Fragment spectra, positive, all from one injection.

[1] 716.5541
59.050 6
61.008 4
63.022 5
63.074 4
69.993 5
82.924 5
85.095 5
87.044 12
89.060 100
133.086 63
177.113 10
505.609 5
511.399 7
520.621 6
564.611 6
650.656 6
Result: Ion C36H78NO12+, likely [M+NH4]+ of C36H74O12; structure open. Class: Organooxygen compounds. Estimated probability 0.73. Eluted at 7.6 min.
Peaks:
  59.050 C3H7O+
  63.022 C5H3+
  87.044 C4H7O2+
  89.060 C4H9O2+
  133.086 C6H13O3+
  177.113 C8H17O4+
Structure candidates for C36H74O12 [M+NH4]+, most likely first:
  0.46 CCCCCCCCCCCCCCOCCOCCOCCOCCOCCOCCOCCOCCOCCOCCOCCO
  0.54 other

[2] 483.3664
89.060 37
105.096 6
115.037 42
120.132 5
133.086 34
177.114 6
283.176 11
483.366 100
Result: Ion C26H52NaO6+, likely [M+Na]+ of C26H52O6; structure open. Estimated probability 0.81. Eluted at 7.6 min.
Peaks:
  115.037 C3H8NaO3+
  483.366 C26H52NaO6+ precursor

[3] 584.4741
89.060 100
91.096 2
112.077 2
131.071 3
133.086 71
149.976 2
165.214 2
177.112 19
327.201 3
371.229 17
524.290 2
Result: [M+NH4]+ of C30H62O9; a weak lead is CCCCCCCCCCCCCCOCCOCCOCCOCCOCCOCCOCCOCCO or something close to it. Class: Organooxygen compounds. Estimated probability 0.60. Eluted at 7.6 min.
Peaks:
  89.060 C4H9O2+
  133.086 C6H13O3+
  177.112 C8H17O4+
  371.229 C16H35O9+
Structure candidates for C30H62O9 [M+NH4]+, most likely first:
  0.60 CCCCCCCCCCCCCCOCCOCCOCCOCCOCCOCCOCCOCCO
  0.40 other

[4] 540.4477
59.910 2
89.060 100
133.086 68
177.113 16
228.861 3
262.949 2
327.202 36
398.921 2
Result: [M+NH4]+ of C28H58O8; a weak lead is CCCCCCCCCCCCCCOCCOCCOCCOCCOCCOCCOCCO or something close to it. Class: Organooxygen compounds. Estimated probability 0.61. Eluted at 7.6 min.
Peaks:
  327.202 C14H31O8+
Structure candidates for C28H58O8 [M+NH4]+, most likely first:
  0.61 CCCCCCCCCCCCCCOCCOCCOCCOCCOCCOCCOCCO
  0.39 other

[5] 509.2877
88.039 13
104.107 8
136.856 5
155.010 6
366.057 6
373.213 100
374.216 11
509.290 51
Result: Ion formula probably C24H46O9P+. Another ion of the same compound would help confirm this. Estimated probability 0.59. Eluted at 7.6 min.
Peaks:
  155.010 C3H8O5P+
  373.213 C19H34O5P+
  509.290 C24H46O9P+ precursor

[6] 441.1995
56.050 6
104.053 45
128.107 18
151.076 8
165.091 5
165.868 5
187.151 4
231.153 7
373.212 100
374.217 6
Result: By mass alone: 128.107 C7H14NO+, 56.050 C3H6N+. No confident formula. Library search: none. Eluted at 7.6 min.

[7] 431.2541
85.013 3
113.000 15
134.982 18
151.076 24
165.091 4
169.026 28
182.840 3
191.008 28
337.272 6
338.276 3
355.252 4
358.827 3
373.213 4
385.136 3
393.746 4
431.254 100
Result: Ion formula probably C24H35N2O5+. This scan alone may not settle the call. Eluted at 7.6 min.

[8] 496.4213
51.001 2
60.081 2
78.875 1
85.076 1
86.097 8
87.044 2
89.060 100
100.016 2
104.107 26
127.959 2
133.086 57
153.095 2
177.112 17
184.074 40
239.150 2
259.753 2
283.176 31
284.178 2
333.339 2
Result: By mass alone: 133.086 C6H13O3+, 104.107 C5H14NO+, 89.060 C4H9O2+, 86.097 C5H12N+. Possible markers: 133.086 (polyethylene glycol unit), 104.107 (choline), 89.060 (polyethylene glycol unit). No confident formula. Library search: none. Eluted at 7.7 min.

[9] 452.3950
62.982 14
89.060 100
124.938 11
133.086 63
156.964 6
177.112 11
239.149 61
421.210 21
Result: Ion C24H54NO6+, likely [M+NH4]+ of C24H50O6; structure open. Estimated probability 0.77. Eluted at 7.7 min.
Peaks:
  239.149 C10H23O6+
Structure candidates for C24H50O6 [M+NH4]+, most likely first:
  0.47 CCCCCCCCCCCCCCOCCOCCOCCOCCOCCO
  0.53 other

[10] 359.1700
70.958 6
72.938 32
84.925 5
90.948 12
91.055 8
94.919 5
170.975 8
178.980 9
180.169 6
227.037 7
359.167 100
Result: Probably not a sample metabolite as such: iron adduct ion, FeC17H35O2S+. This scan alone may not settle the call. Estimated probability 0.82. Eluted at 7.7 min.

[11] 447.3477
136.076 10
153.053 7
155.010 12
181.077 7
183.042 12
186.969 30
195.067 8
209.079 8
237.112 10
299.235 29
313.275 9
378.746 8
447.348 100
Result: Ion formula probably C28H47O4+. This scan alone may not settle the call. Eluted at 7.7 min.

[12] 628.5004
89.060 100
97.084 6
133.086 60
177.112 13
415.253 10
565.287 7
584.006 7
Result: [M+NH4]+ of C32H66O10; a weak lead is CCCCCCCCCCCCCCOCCOCCOCCOCCOCCOCCOCCOCCOCCO or something close to it. Class: Organooxygen compounds. Estimated probability 0.66. Eluted at 7.7 min.
Peaks:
  89.060 C4H9O2+
  133.086 C6H13O3+
  177.112 C8H17O4+
  415.253 C18H39O10+
Structure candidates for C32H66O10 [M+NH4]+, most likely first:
  0.66 CCCCCCCCCCCCCCOCCOCCOCCOCCOCCOCCOCCOCCOCCO
  0.34 other

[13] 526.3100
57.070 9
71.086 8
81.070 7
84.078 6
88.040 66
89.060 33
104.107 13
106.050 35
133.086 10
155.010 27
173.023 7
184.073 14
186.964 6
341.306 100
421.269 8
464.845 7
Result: By mass alone: 106.050 C3H8NO3+, 104.107 C5H14NO+, 89.060 C4H9O2+, 88.040 C3H6NO2+, 81.070 C6H9+, 71.086 C5H11+, 57.070 C4H9+. Possible markers: 89.060 (polyethylene glycol unit). No confident formula. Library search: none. Eluted at 7.7 min.

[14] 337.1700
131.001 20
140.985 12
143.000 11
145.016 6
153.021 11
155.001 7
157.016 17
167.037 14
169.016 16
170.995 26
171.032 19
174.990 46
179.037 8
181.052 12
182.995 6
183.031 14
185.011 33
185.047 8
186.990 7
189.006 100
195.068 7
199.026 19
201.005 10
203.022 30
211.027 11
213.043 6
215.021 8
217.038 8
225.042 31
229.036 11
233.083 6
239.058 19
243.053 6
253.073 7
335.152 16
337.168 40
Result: Probably not a sample metabolite as such: nickel adduct ion, NiC15H35O2S+. Estimated probability 0.66. Eluted at 7.8 min.

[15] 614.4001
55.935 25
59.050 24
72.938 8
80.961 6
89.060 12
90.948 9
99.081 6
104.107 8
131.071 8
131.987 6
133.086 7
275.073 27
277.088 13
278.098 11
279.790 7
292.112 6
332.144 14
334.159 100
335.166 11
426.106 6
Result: By mass alone: 131.071 C6H11O3+, 104.107 C5H14NO+, 99.081 C6H11O+, 89.060 C4H9O2+, 59.050 C3H7O+. No confident formula. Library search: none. Eluted at 7.8 min.

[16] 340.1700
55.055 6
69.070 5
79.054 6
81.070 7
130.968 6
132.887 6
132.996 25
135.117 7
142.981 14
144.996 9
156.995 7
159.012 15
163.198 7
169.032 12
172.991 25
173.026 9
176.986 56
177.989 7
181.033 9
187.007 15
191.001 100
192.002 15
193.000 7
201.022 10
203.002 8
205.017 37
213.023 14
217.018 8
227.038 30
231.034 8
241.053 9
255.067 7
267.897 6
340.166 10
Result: By mass alone: 135.117 C10H15+, 81.070 C6H9+, 79.054 C6H7+, 69.070 C5H9+, 55.055 C4H7+. No confident formula. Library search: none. Eluted at 7.8 min.

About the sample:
Species: Mus musculus
MS platform: Q Exactive
Sample metadata: extract: methanol-water (1:1); method: reverse phase C18, positive ESI, Q Exactive; material: colon
Dataset: ABX 3D Mouse Plates 1-16
